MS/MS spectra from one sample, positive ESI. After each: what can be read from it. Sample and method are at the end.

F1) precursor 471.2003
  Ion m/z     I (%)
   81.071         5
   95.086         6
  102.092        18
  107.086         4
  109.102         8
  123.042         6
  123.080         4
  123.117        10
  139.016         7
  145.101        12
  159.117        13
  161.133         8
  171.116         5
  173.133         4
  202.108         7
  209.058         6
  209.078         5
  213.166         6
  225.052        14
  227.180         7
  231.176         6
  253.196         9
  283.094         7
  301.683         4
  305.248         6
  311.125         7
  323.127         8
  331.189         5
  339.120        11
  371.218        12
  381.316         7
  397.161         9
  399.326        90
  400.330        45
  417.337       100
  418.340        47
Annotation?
By mass alone: 161.133 C12H17+, 159.117 C12H15+, 145.101 C11H13+, 123.117 C9H15+, 109.102 C8H13+, 102.092 C5H12NO+, 95.086 C7H11+, 81.071 C6H9+. No confident formula. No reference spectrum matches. The spectrum may be mixed. Elutes at 1.3 min.

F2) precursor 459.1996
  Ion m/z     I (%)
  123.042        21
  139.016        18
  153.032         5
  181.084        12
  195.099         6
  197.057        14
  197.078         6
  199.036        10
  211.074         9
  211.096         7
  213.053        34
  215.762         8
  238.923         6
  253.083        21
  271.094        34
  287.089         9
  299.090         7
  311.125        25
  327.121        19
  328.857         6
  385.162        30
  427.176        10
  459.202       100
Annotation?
No confident formula. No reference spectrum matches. Elutes at 1.2 min.

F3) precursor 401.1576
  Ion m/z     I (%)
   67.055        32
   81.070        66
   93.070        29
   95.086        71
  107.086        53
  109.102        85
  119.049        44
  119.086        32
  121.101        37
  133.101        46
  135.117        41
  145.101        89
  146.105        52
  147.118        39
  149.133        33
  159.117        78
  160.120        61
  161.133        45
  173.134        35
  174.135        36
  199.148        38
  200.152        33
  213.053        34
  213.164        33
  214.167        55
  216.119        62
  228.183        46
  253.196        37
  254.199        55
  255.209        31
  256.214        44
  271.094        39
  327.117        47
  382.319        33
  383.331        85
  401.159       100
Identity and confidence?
Tentative composition C20H26NaO7+. This scan alone may not settle the call. (p = 0.82). Elutes at 1.2 min.
Peaks: 67.055 C5H7+ | 81.070 C6H9+ | 93.070 C7H9+ | 95.086 C7H11+ | 107.086 C8H11+ | 109.102 C8H13+ | 119.049 C8H7O+ | 119.086 C9H11+ | 121.101 C9H13+ | 133.101 C10H13+ | 135.117 C10H15+ | 145.101 C11H13+ | 147.118 C11H15+ | 149.133 C11H17+ | 159.117 C12H15+ | 161.133 C12H17+ | 173.134 C13H17+ | 199.148 C15H19+ | 213.053 C11H10NaO3+ | 401.159 C20H26NaO7+ (precursor)

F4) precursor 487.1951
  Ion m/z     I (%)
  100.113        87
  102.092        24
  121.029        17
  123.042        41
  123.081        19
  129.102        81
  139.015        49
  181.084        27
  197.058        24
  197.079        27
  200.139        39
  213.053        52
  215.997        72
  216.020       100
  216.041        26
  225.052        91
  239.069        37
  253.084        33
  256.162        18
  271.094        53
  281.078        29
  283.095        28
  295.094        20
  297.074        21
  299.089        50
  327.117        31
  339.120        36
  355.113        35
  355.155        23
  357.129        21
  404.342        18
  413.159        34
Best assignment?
Mass differences fit C5H8O4 to 355.155. By mass alone: 129.102 C6H13N2O+, 123.081 C8H11O+, 102.092 C5H12NO+, 100.113 C6H14N+. No confident formula. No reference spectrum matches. Elutes at 1.3 min.

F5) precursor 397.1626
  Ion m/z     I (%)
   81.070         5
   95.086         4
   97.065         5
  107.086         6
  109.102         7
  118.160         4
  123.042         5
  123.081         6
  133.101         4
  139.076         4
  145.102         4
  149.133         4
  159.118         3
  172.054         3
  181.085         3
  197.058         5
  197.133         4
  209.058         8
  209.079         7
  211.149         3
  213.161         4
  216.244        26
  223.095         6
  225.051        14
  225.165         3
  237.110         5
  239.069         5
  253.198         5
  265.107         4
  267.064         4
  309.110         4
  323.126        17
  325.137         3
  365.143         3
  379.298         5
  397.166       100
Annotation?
Tentative composition C21H26NaO6+. (p = 0.61). Elutes at 1.3 min.
Peaks: 81.070 C6H9+ | 95.086 C7H11+ | 97.065 C6H9O+ | 107.086 C8H11+ | 109.102 C8H13+ | 123.042 C5H8NaO2+ | 123.081 C8H11O+ | 133.101 C10H13+ | 139.076 C8H11O2+ | 145.102 C11H13+ | 149.133 C11H17+ | 159.118 C12H15+ | 181.085 C8H14NaO3+ | 197.058 C11H10NaO2+ | 197.133 C15H17+ | 209.058 C12H10NaO2+ | 209.079 C9H14NaO4+ | 211.149 C16H19+ | 223.095 C10H16NaO4+ | 225.165 C17H21+ | 237.110 C11H18NaO4+ | 239.069 C13H12NaO3+ | 267.064 C14H12NaO4+ | 309.110 C17H18NaO4+ (loss of C4H8O2) | 397.166 C21H26NaO6+ (precursor)

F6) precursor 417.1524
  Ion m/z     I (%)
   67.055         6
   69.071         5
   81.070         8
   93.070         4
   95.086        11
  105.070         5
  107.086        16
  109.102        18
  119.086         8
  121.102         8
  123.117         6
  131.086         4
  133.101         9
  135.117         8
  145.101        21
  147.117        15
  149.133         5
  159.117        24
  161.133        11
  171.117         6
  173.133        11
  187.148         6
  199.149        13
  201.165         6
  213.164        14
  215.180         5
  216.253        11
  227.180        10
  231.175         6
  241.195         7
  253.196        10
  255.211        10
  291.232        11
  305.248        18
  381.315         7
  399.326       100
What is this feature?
By mass alone: 173.133 C13H17+, 171.117 C13H15+, 161.133 C12H17+, 159.117 C12H15+, 149.133 C11H17+, 147.117 C11H15+, 145.101 C11H13+, 135.117 C10H15+, 133.101 C10H13+, 123.117 C9H15+, 121.102 C9H13+, 119.086 C9H11+, 109.102 C8H13+, 107.086 C8H11+, 105.070 C8H9+, 95.086 C7H11+, 81.070 C6H9+, 69.071 C5H9+, 67.055 C5H7+. No confident formula. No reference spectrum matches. The spectrum may be mixed. Elutes at 1.3 min.

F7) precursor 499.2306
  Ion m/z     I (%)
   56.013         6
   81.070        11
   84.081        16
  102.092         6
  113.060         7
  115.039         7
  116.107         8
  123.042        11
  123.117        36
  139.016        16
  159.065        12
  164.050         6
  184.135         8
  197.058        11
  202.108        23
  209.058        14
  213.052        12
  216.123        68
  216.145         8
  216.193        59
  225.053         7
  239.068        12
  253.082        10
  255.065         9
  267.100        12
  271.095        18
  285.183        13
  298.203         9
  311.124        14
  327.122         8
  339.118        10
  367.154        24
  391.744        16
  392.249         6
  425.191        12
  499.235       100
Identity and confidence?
By mass alone: 123.117 C9H15+, 116.107 C6H14NO+, 115.039 C5H7O3+, 113.060 C6H9O2+, 102.092 C5H12NO+, 84.081 C5H10N+, 81.070 C6H9+, 56.013 C2H2NO+. No confident formula. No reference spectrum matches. Elutes at 1.3 min.

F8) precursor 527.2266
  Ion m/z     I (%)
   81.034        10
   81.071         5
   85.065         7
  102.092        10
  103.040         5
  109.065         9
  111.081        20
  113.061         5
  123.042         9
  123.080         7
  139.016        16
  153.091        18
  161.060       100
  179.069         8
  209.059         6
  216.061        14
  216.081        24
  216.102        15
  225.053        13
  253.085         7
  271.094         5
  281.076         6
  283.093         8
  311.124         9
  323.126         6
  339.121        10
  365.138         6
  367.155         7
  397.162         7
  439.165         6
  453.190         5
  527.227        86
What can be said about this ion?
By mass alone: 113.061 C6H9O2+, 111.081 C7H11O+, 109.065 C7H9O+, 102.092 C5H12NO+, 85.065 C5H9O+, 81.071 C6H9+, 81.034 C5H5O+. No confident formula. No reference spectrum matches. Elutes at 1.3 min.

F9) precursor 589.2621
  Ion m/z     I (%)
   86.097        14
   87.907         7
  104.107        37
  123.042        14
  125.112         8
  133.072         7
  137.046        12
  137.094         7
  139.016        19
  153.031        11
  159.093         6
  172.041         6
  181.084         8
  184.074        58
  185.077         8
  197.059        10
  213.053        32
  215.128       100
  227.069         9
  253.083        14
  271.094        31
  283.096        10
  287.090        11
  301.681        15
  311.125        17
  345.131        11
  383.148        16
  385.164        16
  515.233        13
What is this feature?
By mass alone: 153.031 C6H5N2O3+, 137.046 C5H5N4O+, 104.107 C5H14NO+, 86.097 C5H12N+. Ranked ion formulas (unconfirmed): C27H37N6O9+ 0.14. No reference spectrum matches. Elutes at 1.3 min.

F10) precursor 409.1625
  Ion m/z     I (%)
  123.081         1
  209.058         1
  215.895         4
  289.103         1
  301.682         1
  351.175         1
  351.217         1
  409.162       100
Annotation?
Tentative composition C22H26NaO6+. This scan alone may not settle the call. Elutes at 1.3 min.

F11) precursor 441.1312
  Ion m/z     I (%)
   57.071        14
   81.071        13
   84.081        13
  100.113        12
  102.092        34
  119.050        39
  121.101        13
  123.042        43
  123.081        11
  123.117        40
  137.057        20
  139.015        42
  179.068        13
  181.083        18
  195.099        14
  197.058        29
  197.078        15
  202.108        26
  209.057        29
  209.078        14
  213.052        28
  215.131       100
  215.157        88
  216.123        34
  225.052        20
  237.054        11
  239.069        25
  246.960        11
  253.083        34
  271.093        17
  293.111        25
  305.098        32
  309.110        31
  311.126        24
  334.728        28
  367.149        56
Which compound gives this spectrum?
By mass alone: 123.117 C9H15+, 123.081 C8H11O+, 121.101 C9H13+, 102.092 C5H12NO+, 100.113 C6H14N+, 84.081 C5H10N+, 81.071 C6H9+, 57.071 C4H9+. No confident formula. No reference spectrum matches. The spectrum may be mixed. Elutes at 1.3 min.

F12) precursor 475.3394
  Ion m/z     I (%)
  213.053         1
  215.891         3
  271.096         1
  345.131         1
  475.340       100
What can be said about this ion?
Composition C27H48NaO5+; not identified further. This ion alone may not settle the call. Elutes at 1.3 min.

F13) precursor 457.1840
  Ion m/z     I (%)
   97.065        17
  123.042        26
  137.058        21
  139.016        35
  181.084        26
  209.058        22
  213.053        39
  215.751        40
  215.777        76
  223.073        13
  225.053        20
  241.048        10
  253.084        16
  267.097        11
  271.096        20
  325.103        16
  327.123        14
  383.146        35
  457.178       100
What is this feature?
Tentative composition C23H30NaO8+. (p = 0.51) The spectrum may be mixed. Elutes at 1.3 min.
Peaks: 97.065 C6H9O+ | 123.042 C5H8NaO2+ | 137.058 C6H10NaO2+ | 181.084 C8H14NaO3+ | 209.058 C12H10NaO2+ | 213.053 C11H10NaO3+ | 225.053 C12H10NaO3+ | 241.048 C12H10NaO4+ | 253.084 C14H14NaO3+ | 271.096 C14H16NaO4+ | 327.123 C19H19O5+

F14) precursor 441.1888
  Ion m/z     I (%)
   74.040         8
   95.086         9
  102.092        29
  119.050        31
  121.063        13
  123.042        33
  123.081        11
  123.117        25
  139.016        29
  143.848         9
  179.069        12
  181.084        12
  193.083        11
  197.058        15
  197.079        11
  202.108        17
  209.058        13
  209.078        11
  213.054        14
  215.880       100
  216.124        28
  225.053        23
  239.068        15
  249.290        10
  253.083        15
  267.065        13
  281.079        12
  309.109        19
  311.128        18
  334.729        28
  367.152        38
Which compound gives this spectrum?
Tentative composition C23H30NaO7+. This ion alone may not settle the call. (p = 0.70) The spectrum may be mixed. Elutes at 1.3 min.
Peaks: 95.086 C7H11+ | 119.050 C8H7O+ | 121.063 C6H10NaO+ | 123.042 C5H8NaO2+ | 123.081 C8H11O+ | 123.117 C9H15+ | 179.069 C8H12NaO3+ | 181.084 C8H14NaO3+ | 197.058 C11H10NaO2+ | 197.079 C8H14NaO4+ | 209.058 C12H10NaO2+ | 213.054 C11H10NaO3+ | 225.053 C12H10NaO3+ | 267.065 C14H12NaO4+ | 281.079 C15H14NaO4+ | 311.128 C17H20NaO4+ | 367.152 C20H24NaO5+ (loss of C3H6O2)

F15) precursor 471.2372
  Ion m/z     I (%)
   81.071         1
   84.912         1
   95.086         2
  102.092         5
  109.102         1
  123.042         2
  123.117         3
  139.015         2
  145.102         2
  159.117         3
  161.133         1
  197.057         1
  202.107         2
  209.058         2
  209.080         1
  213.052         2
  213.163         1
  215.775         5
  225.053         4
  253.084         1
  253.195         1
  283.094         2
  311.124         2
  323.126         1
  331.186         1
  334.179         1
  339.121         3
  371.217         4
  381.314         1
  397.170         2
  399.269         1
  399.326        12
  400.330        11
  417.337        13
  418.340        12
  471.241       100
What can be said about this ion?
By mass alone: 161.133 C12H17+, 145.102 C11H13+, 123.117 C9H15+, 109.102 C8H13+, 102.092 C5H12NO+, 95.086 C7H11+, 81.071 C6H9+. No confident formula. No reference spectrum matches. The spectrum may be mixed. Elutes at 1.3 min.

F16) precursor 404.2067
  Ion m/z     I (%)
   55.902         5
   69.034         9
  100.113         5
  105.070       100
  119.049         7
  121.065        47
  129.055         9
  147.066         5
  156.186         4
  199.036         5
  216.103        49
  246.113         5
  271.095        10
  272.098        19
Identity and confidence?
Tentative composition C22H30NO6+. (p = 0.74). Elutes at 1.3 min.
Peaks: 69.034 C4H5O+ | 105.070 C8H9+ | 119.049 C8H7O+ | 121.065 C8H9O+ | 129.055 C6H9O3+ | 147.066 C6H11O4+ | 216.103 C13H14NO2+ | 246.113 C14H16NO3+

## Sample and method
Organism or sample type: Danio rerio
Mass spectrometer: Thermo Q Exactive HF-X Orbitrap
Genotype: wild type
Method: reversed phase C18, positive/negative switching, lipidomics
Material: muscle
Time: 4 weeks
Sample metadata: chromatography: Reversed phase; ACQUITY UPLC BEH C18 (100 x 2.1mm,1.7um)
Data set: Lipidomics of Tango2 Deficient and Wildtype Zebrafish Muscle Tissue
